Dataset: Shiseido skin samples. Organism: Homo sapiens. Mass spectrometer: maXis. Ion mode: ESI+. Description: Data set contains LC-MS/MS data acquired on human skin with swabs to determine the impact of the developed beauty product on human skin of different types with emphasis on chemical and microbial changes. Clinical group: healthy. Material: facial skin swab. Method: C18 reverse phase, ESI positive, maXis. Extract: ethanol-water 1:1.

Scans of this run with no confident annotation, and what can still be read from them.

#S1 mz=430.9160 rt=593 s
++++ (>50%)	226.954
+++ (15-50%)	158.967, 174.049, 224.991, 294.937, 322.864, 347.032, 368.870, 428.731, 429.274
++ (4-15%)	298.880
Likely inorganic or metal-containing ion. This scan alone may not settle the call.

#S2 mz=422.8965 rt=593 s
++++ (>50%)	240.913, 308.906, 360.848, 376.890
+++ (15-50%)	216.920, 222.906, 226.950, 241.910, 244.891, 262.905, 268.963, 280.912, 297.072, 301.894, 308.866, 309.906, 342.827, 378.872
Tentative formulas, best first: C11H8BrN2O7S2+ 0.22. Precursor loses CH2O2 to 376.890.

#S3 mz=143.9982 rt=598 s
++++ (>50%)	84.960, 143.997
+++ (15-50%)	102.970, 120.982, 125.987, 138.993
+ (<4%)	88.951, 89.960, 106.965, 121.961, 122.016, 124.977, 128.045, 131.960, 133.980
Likely inorganic or metal-containing ion.

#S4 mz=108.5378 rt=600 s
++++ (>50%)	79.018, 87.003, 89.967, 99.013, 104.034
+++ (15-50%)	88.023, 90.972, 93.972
Likely inorganic or metal-containing ion. This scan alone may not settle the call.

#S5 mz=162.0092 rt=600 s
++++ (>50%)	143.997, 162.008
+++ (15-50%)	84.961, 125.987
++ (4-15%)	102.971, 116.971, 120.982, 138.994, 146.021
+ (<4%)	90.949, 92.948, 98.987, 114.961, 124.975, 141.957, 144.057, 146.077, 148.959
Likely inorganic or metal-containing ion.
